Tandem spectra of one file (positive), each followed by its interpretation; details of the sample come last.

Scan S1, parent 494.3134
- (173.0981,116)
- (184.0743,127)
- (198.9860,107)
- (209.1164,999) C12H17O3+
- (210.1253,391) C12H18O3+•
- (253.1503,115)
- (283.0155,103)
- (337.1614,105)
- (341.1723,105)
- (350.9447,74)
- (353.8168,80)
- (373.2573,96) C20H37O6+
- (409.2426,149)
- (419.2975,97)
- (433.9025,84)
- (451.1496,73)
- (453.1248,92)
- (474.2659,116)
Which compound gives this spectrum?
Best ion formula, uncertain: C27H44NO7+. A better scan would help confirm this. Estimated probability 0.75. It comes off at 344 s.

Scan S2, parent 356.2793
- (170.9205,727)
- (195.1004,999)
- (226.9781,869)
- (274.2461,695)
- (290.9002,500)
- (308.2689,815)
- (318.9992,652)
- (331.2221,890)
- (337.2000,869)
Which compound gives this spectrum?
Best ion formula, uncertain: C20H38NO4+. Much of the strong signal is not assigned to this ion. It comes off at 361 s.

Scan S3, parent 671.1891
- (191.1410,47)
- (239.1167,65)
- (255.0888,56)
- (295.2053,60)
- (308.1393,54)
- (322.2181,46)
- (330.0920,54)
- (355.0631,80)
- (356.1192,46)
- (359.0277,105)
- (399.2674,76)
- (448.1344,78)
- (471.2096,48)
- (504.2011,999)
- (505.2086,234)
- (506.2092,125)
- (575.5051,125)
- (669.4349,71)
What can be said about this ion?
Formula candidates: C32H35N2O12S+, score 0.11. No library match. It comes off at 575 s.

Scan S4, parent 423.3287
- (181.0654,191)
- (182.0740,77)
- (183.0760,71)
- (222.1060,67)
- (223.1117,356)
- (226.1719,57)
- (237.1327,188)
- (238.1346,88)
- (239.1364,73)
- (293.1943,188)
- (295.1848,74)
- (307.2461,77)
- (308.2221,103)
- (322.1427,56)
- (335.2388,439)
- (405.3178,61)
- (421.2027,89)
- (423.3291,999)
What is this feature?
Precursor loses H2O to 405.3178. Formula candidates: C26H47O2S+, score 0.61. Top candidate: [M+H]+ of C26H46O2S. Under C26H47O2S+: main product ions: 405.3178 C26H45OS+, 335.2388 C21H35OS+, 307.2461 C20H35S+, 293.1943 C18H29OS+. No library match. It comes off at 604 s.

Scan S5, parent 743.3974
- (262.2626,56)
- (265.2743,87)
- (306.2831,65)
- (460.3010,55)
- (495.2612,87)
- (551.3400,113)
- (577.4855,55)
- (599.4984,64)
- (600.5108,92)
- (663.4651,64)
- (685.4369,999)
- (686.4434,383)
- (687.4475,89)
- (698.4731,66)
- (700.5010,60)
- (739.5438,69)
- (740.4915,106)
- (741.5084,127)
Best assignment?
Best ion formula, uncertain: C39H60NaO12+. Much of the strong signal is not assigned to this ion. It comes off at 684 s.

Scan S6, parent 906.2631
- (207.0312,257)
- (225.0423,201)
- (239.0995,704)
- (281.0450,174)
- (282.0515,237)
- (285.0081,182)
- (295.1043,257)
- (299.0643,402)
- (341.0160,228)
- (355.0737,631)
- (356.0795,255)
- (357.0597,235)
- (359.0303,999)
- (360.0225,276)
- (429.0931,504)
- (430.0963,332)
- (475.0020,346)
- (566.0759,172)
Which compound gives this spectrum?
Reads as siloxane background ion. A better scan would help confirm this. Estimated probability 0.93. It comes off at 690 s.

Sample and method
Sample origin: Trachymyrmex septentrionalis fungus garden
Instrument: maXis
Study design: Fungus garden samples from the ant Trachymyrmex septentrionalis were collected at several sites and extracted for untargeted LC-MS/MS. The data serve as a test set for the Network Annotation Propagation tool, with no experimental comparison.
Material: fungus garden
Extract: dichloromethane/methanol
Method: C18 reversed phase, ESI, maXis Q-TOF
Project: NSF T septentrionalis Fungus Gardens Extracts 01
